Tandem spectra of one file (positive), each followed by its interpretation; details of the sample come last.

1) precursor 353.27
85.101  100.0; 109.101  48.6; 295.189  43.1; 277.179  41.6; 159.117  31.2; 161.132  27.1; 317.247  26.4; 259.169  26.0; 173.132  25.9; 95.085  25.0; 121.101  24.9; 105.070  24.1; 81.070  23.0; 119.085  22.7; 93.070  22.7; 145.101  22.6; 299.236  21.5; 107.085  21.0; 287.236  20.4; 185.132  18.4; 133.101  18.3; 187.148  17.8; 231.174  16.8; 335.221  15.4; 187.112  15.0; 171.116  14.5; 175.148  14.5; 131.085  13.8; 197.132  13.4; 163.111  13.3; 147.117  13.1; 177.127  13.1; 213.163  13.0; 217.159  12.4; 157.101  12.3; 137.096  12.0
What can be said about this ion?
Small ions: 163.111 C11H15O+, 161.132 C12H17+, 147.117 C11H15+, 137.096 C9H13O+, 131.085 C10H11+, 121.101 C9H13+, 119.085 C9H11+, 109.101 C8H13+, 107.085 C8H11+, 105.070 C8H9+, 95.085 C7H11+, 93.070 C7H9+, 85.101 C6H13+, 81.070 C6H9+. RT = 590 s

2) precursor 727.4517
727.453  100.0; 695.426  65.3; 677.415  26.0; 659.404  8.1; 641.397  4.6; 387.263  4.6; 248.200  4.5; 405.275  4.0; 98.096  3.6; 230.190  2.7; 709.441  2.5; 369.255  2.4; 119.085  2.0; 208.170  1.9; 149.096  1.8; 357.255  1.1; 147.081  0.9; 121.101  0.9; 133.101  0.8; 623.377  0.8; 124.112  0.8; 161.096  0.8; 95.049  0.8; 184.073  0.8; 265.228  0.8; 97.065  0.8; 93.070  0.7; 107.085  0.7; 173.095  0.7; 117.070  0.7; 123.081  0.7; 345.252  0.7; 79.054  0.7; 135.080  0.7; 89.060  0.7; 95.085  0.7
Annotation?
Small ions: 98.096 C6H12N+. RT = 591 s

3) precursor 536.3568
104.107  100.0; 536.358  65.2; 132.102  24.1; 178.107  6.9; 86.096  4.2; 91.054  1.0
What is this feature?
Small ions: 132.102 C6H14NO2+, 104.107 C5H14NO+. RT = 591 s

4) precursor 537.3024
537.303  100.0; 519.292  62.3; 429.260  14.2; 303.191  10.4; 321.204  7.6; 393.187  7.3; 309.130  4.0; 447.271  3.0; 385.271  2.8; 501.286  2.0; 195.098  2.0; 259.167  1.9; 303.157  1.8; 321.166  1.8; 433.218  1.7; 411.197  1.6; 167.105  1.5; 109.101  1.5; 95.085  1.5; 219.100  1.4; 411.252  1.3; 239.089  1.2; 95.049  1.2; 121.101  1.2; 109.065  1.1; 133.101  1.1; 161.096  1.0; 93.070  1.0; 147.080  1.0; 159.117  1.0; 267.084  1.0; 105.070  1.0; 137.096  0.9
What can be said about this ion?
No confident match or formula. RT = 577 s

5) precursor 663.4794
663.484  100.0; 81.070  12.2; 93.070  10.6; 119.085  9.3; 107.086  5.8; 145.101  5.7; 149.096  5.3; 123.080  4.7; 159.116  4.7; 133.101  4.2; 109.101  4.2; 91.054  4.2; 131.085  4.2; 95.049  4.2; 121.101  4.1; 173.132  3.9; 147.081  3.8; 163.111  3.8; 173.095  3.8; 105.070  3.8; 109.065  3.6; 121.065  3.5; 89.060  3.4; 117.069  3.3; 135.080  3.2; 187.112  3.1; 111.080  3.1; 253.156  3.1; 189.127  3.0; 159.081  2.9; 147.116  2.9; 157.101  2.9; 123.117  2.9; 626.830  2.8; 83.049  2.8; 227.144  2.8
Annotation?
Small ions: 173.132 C13H17+, 163.111 C11H15O+, 159.116 C12H15+, 157.101 C12H13+, 149.096 C10H13O+, 147.116 C11H15+, 135.080 C9H11O+, 131.085 C10H11+, 123.117 C9H15+, 121.101 C9H13+, 121.065 C8H9O+, 119.085 C9H11+, 117.069 C9H9+, 111.080 C7H11O+, 109.101 C8H13+, 109.065 C7H9O+, 107.086 C8H11+, 105.070 C8H9+, 93.070 C7H9+, 91.054 C7H7+, 89.060 C4H9O2+, 83.049 C5H7O+, 81.070 C6H9+. RT = 592 s

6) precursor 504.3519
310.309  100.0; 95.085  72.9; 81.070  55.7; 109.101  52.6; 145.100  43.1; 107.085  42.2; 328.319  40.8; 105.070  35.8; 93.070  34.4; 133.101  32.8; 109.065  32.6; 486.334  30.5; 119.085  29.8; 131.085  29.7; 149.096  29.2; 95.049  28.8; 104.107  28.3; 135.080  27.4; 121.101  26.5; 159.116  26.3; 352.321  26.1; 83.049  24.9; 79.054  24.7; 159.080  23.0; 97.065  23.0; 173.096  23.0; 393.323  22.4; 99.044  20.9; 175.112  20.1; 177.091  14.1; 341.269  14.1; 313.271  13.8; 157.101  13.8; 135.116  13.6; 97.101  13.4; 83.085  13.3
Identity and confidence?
Small ions: 159.116 C12H15+, 157.101 C12H13+, 149.096 C10H13O+, 135.116 C10H15+, 131.085 C10H11+, 121.101 C9H13+, 119.085 C9H11+, 109.101 C8H13+, 109.065 C7H9O+, 107.085 C8H11+, 105.070 C8H9+, 104.107 C5H14NO+, 99.044 C5H7O2+, 97.101 C7H13+, 97.065 C6H9O+, 95.085 C7H11+, 95.049 C6H7O+, 93.070 C7H9+, 83.085 C6H11+, 83.049 C5H7O+, 81.070 C6H9+, 79.054 C6H7+. RT = 585 s

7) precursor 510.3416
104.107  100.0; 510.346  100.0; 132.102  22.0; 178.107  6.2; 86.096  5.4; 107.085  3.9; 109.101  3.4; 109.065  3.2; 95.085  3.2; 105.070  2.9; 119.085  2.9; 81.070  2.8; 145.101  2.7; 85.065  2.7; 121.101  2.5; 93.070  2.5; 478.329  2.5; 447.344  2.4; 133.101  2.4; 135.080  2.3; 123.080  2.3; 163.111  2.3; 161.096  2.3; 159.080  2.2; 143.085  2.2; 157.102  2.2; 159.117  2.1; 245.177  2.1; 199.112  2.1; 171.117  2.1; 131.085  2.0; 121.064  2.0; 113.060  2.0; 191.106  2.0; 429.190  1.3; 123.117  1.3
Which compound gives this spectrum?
Small ions: 132.102 C6H14NO2+, 104.107 C5H14NO+, 86.096 C5H12N+. RT = 578 s

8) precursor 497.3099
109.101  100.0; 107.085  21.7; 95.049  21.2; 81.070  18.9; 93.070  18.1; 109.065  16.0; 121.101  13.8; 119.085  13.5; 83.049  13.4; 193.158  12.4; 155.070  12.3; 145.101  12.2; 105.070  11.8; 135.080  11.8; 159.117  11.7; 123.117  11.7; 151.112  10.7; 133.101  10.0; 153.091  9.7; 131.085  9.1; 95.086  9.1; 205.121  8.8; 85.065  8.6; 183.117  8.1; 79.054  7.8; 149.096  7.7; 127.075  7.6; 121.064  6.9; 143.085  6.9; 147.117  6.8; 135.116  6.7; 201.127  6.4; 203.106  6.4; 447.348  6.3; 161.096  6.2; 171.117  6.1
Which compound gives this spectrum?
Small ions: 171.117 C13H15+, 159.117 C12H15+, 153.091 C9H13O2+, 151.112 C10H15O+, 149.096 C10H13O+, 147.117 C11H15+, 143.085 C11H11+, 135.116 C10H15+, 135.080 C9H11O+, 131.085 C10H11+, 127.075 C7H11O2+, 123.117 C9H15+, 121.101 C9H13+, 119.085 C9H11+, 109.101 C8H13+, 109.065 C7H9O+, 107.085 C8H11+, 105.070 C8H9+, 95.086 C7H11+, 95.049 C6H7O+, 93.070 C7H9+, 85.065 C5H9O+, 83.049 C5H7O+, 81.070 C6H9+, 79.054 C6H7+. RT = 579 s

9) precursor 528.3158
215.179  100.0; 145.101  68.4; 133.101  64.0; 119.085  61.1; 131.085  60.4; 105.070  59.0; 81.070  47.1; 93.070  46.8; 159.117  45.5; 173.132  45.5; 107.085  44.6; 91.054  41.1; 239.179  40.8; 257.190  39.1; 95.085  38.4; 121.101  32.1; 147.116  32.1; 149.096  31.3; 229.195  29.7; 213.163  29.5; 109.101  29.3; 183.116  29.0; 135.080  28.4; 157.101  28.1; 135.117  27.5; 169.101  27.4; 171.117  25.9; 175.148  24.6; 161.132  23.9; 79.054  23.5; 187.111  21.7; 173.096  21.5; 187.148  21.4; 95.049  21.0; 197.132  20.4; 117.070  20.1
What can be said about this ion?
Small ions: 173.132 C13H17+, 171.117 C13H15+, 169.101 C13H13+, 161.132 C12H17+, 159.117 C12H15+, 157.101 C12H13+, 149.096 C10H13O+, 147.116 C11H15+, 135.117 C10H15+, 135.080 C9H11O+, 131.085 C10H11+, 121.101 C9H13+, 119.085 C9H11+, 117.070 C9H9+, 109.101 C8H13+, 107.085 C8H11+, 105.070 C8H9+, 95.085 C7H11+, 95.049 C6H7O+, 93.070 C7H9+, 91.054 C7H7+, 81.070 C6H9+, 79.054 C6H7+. RT = 579 s

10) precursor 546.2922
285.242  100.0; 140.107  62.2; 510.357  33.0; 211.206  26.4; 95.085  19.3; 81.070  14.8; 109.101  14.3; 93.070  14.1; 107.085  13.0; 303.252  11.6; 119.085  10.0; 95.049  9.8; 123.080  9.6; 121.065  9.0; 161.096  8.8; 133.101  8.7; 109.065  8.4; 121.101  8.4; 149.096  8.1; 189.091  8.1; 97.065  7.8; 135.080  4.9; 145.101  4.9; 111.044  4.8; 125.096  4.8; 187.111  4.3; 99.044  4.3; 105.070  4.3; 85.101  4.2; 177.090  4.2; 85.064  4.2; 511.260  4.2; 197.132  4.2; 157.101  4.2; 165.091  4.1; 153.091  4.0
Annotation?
Small ions: 149.096 C10H13O+, 140.107 C8H14NO+, 123.080 C8H11O+, 121.101 C9H13+, 121.065 C8H9O+, 119.085 C9H11+, 109.101 C8H13+, 109.065 C7H9O+, 107.085 C8H11+, 97.065 C6H9O+, 95.085 C7H11+, 95.049 C6H7O+, 93.070 C7H9+, 81.070 C6H9+. RT = 579 s

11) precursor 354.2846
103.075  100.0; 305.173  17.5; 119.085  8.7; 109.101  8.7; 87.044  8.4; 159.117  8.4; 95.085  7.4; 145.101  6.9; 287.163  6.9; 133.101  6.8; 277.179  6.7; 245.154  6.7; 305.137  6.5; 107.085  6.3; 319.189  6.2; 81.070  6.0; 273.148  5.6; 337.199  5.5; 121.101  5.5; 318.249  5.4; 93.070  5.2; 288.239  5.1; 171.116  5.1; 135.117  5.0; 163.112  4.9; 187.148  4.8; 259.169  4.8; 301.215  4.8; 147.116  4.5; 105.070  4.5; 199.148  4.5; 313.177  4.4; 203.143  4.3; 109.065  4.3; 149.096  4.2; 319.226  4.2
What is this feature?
Small ions: 121.101 C9H13+, 119.085 C9H11+, 109.101 C8H13+, 107.085 C8H11+, 103.075 C5H11O2+, 95.085 C7H11+, 93.070 C7H9+, 87.044 C4H7O2+, 81.070 C6H9+. RT = 590 s

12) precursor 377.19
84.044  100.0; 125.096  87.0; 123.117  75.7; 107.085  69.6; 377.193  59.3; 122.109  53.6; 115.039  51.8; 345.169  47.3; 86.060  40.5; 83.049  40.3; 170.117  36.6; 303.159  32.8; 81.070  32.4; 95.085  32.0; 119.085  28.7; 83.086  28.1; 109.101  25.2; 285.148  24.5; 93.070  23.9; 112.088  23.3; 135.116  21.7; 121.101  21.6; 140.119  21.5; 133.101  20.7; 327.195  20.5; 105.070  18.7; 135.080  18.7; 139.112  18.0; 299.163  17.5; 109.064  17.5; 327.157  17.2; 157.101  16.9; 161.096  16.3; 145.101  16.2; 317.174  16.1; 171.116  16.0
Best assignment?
Small ions: 171.116 C13H15+, 157.101 C12H13+, 139.112 C9H15O+, 135.116 C10H15+, 135.080 C9H11O+, 125.096 C8H13O+, 123.117 C9H15+, 121.101 C9H13+, 119.085 C9H11+, 115.039 C5H7O3+, 109.101 C8H13+, 107.085 C8H11+, 105.070 C8H9+, 95.085 C7H11+, 93.070 C7H9+, 86.060 C4H8NO+, 84.044 C4H6NO+, 83.086 C6H11+, 83.049 C5H7O+, 81.070 C6H9+. RT = 582 s

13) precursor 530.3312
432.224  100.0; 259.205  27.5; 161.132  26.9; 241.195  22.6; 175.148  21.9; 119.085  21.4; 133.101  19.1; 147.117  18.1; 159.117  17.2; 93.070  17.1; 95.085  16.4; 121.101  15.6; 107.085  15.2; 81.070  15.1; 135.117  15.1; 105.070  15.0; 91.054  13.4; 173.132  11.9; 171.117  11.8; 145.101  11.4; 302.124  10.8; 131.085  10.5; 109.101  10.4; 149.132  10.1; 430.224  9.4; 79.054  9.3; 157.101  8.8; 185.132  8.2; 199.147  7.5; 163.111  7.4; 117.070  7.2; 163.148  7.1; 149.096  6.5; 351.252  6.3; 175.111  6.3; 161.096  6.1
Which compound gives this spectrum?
Small ions: 173.132 C13H17+, 171.117 C13H15+, 163.148 C12H19+, 161.132 C12H17+, 159.117 C12H15+, 157.101 C12H13+, 149.132 C11H17+, 149.096 C10H13O+, 147.117 C11H15+, 135.117 C10H15+, 131.085 C10H11+, 121.101 C9H13+, 119.085 C9H11+, 117.070 C9H9+, 109.101 C8H13+, 107.085 C8H11+, 105.070 C8H9+, 95.085 C7H11+, 93.070 C7H9+, 91.054 C7H7+, 81.070 C6H9+, 79.054 C6H7+. RT = 586 s

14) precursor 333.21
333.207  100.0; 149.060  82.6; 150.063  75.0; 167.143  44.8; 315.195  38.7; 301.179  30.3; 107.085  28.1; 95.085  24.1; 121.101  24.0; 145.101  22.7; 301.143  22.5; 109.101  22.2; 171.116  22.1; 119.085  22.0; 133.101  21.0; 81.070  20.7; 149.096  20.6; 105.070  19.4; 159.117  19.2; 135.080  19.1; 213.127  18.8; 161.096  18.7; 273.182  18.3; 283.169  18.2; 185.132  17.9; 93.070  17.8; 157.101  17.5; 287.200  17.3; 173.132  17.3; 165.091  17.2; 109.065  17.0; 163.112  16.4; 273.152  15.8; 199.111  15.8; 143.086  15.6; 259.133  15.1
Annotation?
Small ions: 173.132 C13H17+, 171.116 C13H15+, 167.143 C11H19O+, 159.117 C12H15+, 157.101 C12H13+, 143.086 C11H11+, 121.101 C9H13+, 119.085 C9H11+, 109.101 C8H13+, 109.065 C7H9O+, 107.085 C8H11+, 105.070 C8H9+, 95.085 C7H11+, 93.070 C7H9+, 81.070 C6H9+. RT = 593 s

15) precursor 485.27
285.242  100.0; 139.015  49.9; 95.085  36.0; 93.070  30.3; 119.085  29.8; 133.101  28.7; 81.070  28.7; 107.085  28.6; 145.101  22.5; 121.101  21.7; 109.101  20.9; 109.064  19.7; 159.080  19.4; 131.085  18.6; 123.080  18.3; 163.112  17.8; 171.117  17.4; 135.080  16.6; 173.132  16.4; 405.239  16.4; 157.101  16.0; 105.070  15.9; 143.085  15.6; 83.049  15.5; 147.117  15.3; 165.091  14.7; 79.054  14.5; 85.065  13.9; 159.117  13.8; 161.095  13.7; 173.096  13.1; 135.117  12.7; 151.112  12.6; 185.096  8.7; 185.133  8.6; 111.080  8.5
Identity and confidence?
Small ions: 173.132 C13H17+, 171.117 C13H15+, 163.112 C11H15O+, 159.117 C12H15+, 157.101 C12H13+, 147.117 C11H15+, 143.085 C11H11+, 135.117 C10H15+, 135.080 C9H11O+, 131.085 C10H11+, 123.080 C8H11O+, 121.101 C9H13+, 119.085 C9H11+, 111.080 C7H11O+, 109.101 C8H13+, 109.064 C7H9O+, 107.085 C8H11+, 105.070 C8H9+, 95.085 C7H11+, 93.070 C7H9+, 85.065 C5H9O+, 83.049 C5H7O+, 81.070 C6H9+, 79.054 C6H7+. RT = 582 s

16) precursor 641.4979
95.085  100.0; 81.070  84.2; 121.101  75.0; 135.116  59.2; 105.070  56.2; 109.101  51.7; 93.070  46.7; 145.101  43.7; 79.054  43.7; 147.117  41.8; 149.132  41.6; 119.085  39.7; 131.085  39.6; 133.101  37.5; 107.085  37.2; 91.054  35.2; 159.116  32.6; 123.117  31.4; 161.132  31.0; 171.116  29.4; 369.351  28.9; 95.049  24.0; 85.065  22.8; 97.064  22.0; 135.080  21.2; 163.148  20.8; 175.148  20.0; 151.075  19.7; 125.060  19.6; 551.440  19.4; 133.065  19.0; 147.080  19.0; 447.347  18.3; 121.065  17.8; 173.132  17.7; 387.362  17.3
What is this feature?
Small ions: 173.132 C13H17+, 171.116 C13H15+, 163.148 C12H19+, 161.132 C12H17+, 159.116 C12H15+, 149.132 C11H17+, 147.117 C11H15+, 135.116 C10H15+, 131.085 C10H11+, 125.060 C7H9O2+, 123.117 C9H15+, 121.101 C9H13+, 121.065 C8H9O+, 119.085 C9H11+, 109.101 C8H13+, 107.085 C8H11+, 105.070 C8H9+, 97.064 C6H9O+, 95.085 C7H11+, 95.049 C6H7O+, 93.070 C7H9+, 91.054 C7H7+, 85.065 C5H9O+, 81.070 C6H9+, 79.054 C6H7+. RT = 588 s
